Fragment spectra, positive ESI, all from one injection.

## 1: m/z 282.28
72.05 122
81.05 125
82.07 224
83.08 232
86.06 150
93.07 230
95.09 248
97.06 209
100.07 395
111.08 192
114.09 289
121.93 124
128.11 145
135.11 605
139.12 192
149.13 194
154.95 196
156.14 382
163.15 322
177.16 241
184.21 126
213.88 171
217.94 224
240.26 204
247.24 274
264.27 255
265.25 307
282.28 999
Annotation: Ion formula C18H36NO+; adduct and structure open. Retention 278 s.

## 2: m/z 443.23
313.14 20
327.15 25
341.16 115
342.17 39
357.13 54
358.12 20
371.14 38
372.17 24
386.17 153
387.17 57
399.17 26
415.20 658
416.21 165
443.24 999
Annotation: Ion formula probably C28H31N2O3+. Estimated probability 0.85. Retention 208 s.

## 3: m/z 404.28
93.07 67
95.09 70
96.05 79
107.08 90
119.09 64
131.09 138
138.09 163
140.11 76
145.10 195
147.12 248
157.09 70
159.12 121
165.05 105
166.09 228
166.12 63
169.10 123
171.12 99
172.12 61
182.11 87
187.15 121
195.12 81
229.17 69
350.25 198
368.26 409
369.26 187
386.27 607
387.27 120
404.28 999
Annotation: Likely COC1CC(=O)C23C(=O)NC(CC(C)C)C2C(C)C(C)=CC3C=C(C)CCC1O or a close isomer (C24H37NO4, [M+H]+). Estimated probability 0.74. Retention 197 s.
Ranked candidates for C24H37NO4 [M+H]+: Flavichalasine B, CC1=CC2C3C(CC(=O)C24C(=O)NC(CC(C)C)C4C1C)CC(O)CCC3(C)O (0.22); Flavichalasine G, CC1=CC2C=C(C)C(C)C3C(CC(C)C)NC(=O)C23C(=O)CCC(O)C(O)CC1 (0.09); COC1CC(=O)C23C(=O)NC(CC(C)C)C2C(C)C(C)=CC3C=C(C)CCC1O (0.07); none of these (0.62)

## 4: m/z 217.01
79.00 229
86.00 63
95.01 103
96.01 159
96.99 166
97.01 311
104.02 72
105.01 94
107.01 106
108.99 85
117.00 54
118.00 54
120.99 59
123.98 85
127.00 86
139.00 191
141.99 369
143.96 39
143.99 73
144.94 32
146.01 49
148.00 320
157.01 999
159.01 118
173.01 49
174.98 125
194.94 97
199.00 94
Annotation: Ion formula probably C6H10NaO5S+. The call may need more than this one scan. Estimated probability 0.63. Retention 86 s.

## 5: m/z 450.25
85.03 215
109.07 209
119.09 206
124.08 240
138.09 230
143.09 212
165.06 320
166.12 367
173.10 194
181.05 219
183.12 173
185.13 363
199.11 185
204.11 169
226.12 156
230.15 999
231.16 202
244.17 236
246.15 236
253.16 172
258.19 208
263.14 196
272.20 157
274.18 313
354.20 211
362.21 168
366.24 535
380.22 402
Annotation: Ion formula probably C24H36NO7+. This scan alone may not settle the call. Estimated probability 0.71. Retention 181 s.

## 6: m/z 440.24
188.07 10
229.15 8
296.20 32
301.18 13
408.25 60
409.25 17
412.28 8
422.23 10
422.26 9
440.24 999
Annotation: Ion formula probably C26H34NO5+. Retention 226 s.

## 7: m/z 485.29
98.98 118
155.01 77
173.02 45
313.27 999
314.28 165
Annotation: Probably LPG 16:0, C22H45O9P, as [M+H]+. Estimated probability 0.89. Retention 244 s.

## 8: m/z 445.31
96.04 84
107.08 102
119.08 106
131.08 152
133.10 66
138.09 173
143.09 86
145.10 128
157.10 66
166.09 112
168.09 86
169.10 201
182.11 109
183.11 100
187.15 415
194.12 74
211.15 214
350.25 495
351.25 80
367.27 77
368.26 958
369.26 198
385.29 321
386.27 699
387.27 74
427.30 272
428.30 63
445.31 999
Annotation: Ion formula probably C26H41N2O4+. Estimated probability 0.61. Retention 193 s.

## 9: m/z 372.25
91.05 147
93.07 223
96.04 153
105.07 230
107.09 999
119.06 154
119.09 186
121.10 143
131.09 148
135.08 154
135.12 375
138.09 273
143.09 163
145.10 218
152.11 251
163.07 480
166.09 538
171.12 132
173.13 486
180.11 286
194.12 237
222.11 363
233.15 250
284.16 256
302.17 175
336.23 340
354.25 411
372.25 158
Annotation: Ion formula probably C23H34NO3+. Estimated probability 0.53. Retention 223 s.
Ranked candidates for C23H33NO3 [M+H]+: CC(=O)OC1CCC2(C)C(=CCC3C2CCC2(C)C(C(C)=NO)=CCC32)C1 (0.30); none of these (0.70)

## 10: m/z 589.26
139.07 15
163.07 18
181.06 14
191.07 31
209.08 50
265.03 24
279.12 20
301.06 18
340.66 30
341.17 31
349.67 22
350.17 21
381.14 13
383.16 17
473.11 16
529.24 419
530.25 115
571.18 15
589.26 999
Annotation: Ion formula probably C29H42NaO11+. Estimated probability 0.77. Retention 189 s.

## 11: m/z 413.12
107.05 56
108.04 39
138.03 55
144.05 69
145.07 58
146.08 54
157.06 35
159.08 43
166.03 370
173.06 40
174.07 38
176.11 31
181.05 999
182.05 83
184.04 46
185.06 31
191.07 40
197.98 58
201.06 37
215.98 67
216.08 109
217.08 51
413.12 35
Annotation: Ion C22H21O8+, likely [M+H]+ of C22H20O8; structure open. Estimated probability 0.76. Retention 166 s.
Ranked candidates for C22H20O8 [M+H]+: CC=CC1=CC2=CC(=O)C(C)(OC(=O)c3c(OC)cc(O)cc3OC)C(=O)C2=CO1 (0.39); 4'-hydroxy-3'-methoxy-(S)-mitorubrin, CC=CC1=CC2=CC(=O)C(C)(OC(=O)c3c(C)cc(O)c(O)c3OC)C(=O)C2=CO1 (0.10); 6'-hydroxy-3'-methoxy-mitorubrin, CC=CC1=CC2=CC(=O)C(C)(OC(=O)c3c(OC)cc(O)c(O)c3C)C(=O)C2=CO1 (0.07); CC=CC1=CC2=CC(=O)C(C)(OC(=O)c3c(CO)cc(O)cc3OC)C(=O)C2=CO1 (in silico) (0.03); none of these (0.41)

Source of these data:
Acquired on: Maxis II HD Bruker q-TOF
Run details: run type: standard
Project: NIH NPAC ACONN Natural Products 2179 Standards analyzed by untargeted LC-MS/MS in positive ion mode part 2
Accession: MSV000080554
